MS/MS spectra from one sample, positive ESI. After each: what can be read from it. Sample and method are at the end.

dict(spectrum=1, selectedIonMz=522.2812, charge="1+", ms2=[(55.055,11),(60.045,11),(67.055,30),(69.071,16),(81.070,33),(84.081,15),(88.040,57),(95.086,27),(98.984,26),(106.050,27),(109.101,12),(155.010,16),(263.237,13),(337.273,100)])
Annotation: Tentatively the lipid LPS 18:2 (C24H44NO9P, [M+H]+). Estimated probability 0.53. tR 364 s.
Fragment ions: 337.273 = C21H37O3+ (loss of C3H8NO6P); 263.237 = C18H31O+; 155.010 = C3H8O5P+; 109.101 = C8H13+; 106.050 = C3H8NO3+; 98.984 = H4O4P+; 95.086 = C7H11+; 88.040 = C3H6NO2+; 84.081 = C5H10N+; 81.070 = C6H9+; 69.071 = C5H9+; 67.055 = C5H7+; 60.045 = C2H6NO+; 55.055 = C4H7+

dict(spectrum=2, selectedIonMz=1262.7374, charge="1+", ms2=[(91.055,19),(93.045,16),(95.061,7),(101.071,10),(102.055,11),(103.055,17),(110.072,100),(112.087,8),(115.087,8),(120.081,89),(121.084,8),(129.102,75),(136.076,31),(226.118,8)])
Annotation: By mass alone: 120.081 C8H10N+, 115.087 C5H11N2O+, 103.055 C8H7+, 102.055 C4H8NO2+, 101.071 C4H9N2O+, 95.061 C5H7N2+, 93.045 C5H5N2+, 91.055 C7H7+. Commonly read as 120.081 (phenylalanine immonium), 91.055 (benzyl or tropylium), though other structures fit. tR 365 s.

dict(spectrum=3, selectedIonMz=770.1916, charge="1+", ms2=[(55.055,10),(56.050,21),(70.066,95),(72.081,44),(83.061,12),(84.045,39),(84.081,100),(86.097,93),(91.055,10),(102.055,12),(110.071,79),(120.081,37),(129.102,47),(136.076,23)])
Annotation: By mass alone: 120.081 C8H10N+, 102.055 C4H8NO2+, 91.055 C7H7+, 86.097 C5H12N+, 84.081 C5H10N+, 84.045 C4H6NO+, 83.061 C4H7N2+, 72.081 C4H10N+, 70.066 C4H8N+, 56.050 C3H6N+, 55.055 C4H7+. Commonly read as 120.081 (phenylalanine immonium), 86.097 (leucine or isoleucine immonium), 84.081 (lysine or pipecolate immonium), though other structures fit. tR 365 s.

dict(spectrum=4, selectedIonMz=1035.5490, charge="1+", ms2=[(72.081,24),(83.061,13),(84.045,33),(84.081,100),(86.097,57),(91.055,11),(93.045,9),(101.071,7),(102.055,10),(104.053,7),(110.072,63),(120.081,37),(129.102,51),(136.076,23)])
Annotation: By mass alone: 120.081 C8H10N+, 102.055 C4H8NO2+, 101.071 C4H9N2O+, 93.045 C5H5N2+, 91.055 C7H7+, 86.097 C5H12N+, 84.081 C5H10N+, 84.045 C4H6NO+, 83.061 C4H7N2+, 72.081 C4H10N+. Commonly read as 120.081 (phenylalanine immonium), 86.097 (leucine or isoleucine immonium), 84.081 (lysine or pipecolate immonium), though other structures fit. tR 365 s.

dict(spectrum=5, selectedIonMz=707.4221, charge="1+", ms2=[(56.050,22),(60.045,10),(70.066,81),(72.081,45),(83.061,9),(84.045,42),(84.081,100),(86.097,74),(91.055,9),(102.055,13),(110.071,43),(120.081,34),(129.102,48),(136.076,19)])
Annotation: By mass alone: 120.081 C8H10N+, 102.055 C4H8NO2+, 91.055 C7H7+, 86.097 C5H12N+, 84.081 C5H10N+, 84.045 C4H6NO+, 83.061 C4H7N2+, 72.081 C4H10N+, 70.066 C4H8N+, 60.045 C2H6NO+, 56.050 C3H6N+. Commonly read as 120.081 (phenylalanine immonium), 86.097 (leucine or isoleucine immonium), 84.081 (lysine or pipecolate immonium), though other structures fit. tR 366 s.

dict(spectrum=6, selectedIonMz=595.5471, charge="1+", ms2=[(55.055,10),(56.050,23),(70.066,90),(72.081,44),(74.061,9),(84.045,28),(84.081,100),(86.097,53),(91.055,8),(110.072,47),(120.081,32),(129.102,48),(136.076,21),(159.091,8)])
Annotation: By mass alone: 159.091 C10H11N2+, 120.081 C8H10N+, 91.055 C7H7+, 86.097 C5H12N+, 84.081 C5H10N+, 84.045 C4H6NO+, 74.061 C3H8NO+, 72.081 C4H10N+, 70.066 C4H8N+, 56.050 C3H6N+, 55.055 C4H7+. Commonly read as 120.081 (phenylalanine immonium), 86.097 (leucine or isoleucine immonium), 84.081 (lysine or pipecolate immonium), though other structures fit. tR 366 s.

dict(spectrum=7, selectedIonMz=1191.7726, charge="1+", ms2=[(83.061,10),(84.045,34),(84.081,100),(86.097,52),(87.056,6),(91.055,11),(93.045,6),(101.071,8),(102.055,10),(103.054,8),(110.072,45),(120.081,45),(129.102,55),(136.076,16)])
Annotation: By mass alone: 120.081 C8H10N+, 103.054 C8H7+, 102.055 C4H8NO2+, 101.071 C4H9N2O+, 91.055 C7H7+, 87.056 C3H7N2O+, 86.097 C5H12N+, 84.081 C5H10N+, 84.045 C4H6NO+, 83.061 C4H7N2+. Commonly read as 120.081 (phenylalanine immonium), 86.097 (leucine or isoleucine immonium), 84.081 (lysine or pipecolate immonium), though other structures fit. tR 367 s.

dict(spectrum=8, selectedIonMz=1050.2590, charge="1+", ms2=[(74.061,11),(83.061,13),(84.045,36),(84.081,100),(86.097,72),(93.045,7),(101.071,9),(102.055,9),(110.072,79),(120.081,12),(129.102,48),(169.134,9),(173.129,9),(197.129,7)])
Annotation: By mass alone: 120.081 C8H10N+, 102.055 C4H8NO2+, 101.071 C4H9N2O+, 93.045 C5H5N2+, 86.097 C5H12N+, 84.081 C5H10N+, 84.045 C4H6NO+, 83.061 C4H7N2+, 74.061 C3H8NO+. Commonly read as 86.097 (leucine or isoleucine immonium), 84.081 (lysine or pipecolate immonium), 84.045 (glutamate or glutamine fragment), though other structures fit. tR 369 s.

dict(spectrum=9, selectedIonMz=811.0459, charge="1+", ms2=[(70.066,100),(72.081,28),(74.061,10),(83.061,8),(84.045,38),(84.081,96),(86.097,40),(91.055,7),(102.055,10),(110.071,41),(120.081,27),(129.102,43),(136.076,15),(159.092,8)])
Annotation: By mass alone: 159.092 C10H11N2+, 120.081 C8H10N+, 102.055 C4H8NO2+, 91.055 C7H7+, 86.097 C5H12N+, 84.081 C5H10N+, 84.045 C4H6NO+, 83.061 C4H7N2+, 74.061 C3H8NO+, 72.081 C4H10N+, 70.066 C4H8N+. Commonly read as 120.081 (phenylalanine immonium), 86.097 (leucine or isoleucine immonium), 84.081 (lysine or pipecolate immonium), though other structures fit. tR 371 s.

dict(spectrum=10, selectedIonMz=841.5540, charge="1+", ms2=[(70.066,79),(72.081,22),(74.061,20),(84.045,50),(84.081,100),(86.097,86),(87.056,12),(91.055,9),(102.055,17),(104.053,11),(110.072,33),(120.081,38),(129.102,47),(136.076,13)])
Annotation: By mass alone: 120.081 C8H10N+, 102.055 C4H8NO2+, 91.055 C7H7+, 87.056 C3H7N2O+, 86.097 C5H12N+, 84.081 C5H10N+, 84.045 C4H6NO+, 74.061 C3H8NO+, 72.081 C4H10N+, 70.066 C4H8N+. Commonly read as 120.081 (phenylalanine immonium), 86.097 (leucine or isoleucine immonium), 84.081 (lysine or pipecolate immonium), though other structures fit. tR 371 s.

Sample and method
Organism or sample type: Golden Syrian hamster
Instrument: Q Exactive Plus
This injection: health: infected with Leishmania donovani; material: spleen; method: C8 column, positive mode, Q Exactive Plus; treatment: antibiotics
Data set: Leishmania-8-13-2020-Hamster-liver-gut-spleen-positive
